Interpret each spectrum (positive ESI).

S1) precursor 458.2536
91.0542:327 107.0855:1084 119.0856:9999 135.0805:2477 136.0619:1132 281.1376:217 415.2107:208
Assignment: Formula candidates: C26H36NO6+ 0.82. Under C26H36NO6+: fragments: 135.0805 C9H11O+, 119.0856 C9H11+, 107.0855 C8H11+. Elutes at 11.3 min.

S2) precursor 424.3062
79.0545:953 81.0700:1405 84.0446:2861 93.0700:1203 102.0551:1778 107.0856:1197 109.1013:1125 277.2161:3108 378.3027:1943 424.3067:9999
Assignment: Best ion formula, uncertain: C24H42NO5+. Elutes at 13.2 min.
Fragment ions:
79.0545: C6H7+
81.0700: C6H9+
84.0446: C4H6NO+
93.0700: C7H9+
102.0551: C4H8NO2+
107.0856: C8H11+
109.1013: C8H13+
277.2161: C18H29O2+
424.3067: C24H42NO5+ precursor

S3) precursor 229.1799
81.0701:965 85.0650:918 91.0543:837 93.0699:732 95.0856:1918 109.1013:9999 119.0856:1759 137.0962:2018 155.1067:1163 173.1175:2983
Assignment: Best ion formula, uncertain: C13H25O3+. Elutes at 13.7 min.
Fragment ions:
81.0701: C6H9+
85.0650: C5H9O+
91.0543: C7H7+
93.0699: C7H9+
95.0856: C7H11+
109.1013: C8H13+
119.0856: C9H11+
155.1067: C9H15O2+
173.1175: C9H17O3+

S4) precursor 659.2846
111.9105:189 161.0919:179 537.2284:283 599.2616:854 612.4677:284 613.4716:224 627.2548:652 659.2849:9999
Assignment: Ion formula C37H40N4NaO6+; adduct and structure open. Another ion of the same compound would help confirm this. Elutes at 15.0 min.

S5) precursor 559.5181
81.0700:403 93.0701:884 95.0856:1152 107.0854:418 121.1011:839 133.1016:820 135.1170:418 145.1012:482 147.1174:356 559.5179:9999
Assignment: [M+Na]+ of C34H68N2O2; a weak lead is N-[2-(hexadecanoylamino)ethyl]hexadecanamide, CCCCCCCCCCCCCCCC(=O)NCCNC(=O)CCCCCCCCCCCCCCC or something close to it. Likely class: Fatty Acyls. Another ion of the same compound would help confirm this. Elutes at 15.0 min.
Fragment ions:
81.0700: C6H9+
93.0701: C7H9+
95.0856: C7H11+
107.0854: C8H11+
121.1011: C9H13+
133.1016: C10H13+
135.1170: C10H15+
145.1012: C11H13+
147.1174: C11H15+
559.5179: C34H68N2NaO2+ precursor

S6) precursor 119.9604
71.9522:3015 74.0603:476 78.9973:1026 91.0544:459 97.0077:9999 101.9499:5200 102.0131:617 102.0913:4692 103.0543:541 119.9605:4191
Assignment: Neutral losses: H2O to 101.9499. Elutes at 16.7 min.

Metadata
Organism: Solanum lycopersicum
Instrument: Q Exactive
Sample: extract: methanol-water (1:1); time: 1 days post planting; method: Scherzo column, positive ESI, Q Exactive; material: Seedling
Study: Tomato Endophyte Positive Mode
Accession: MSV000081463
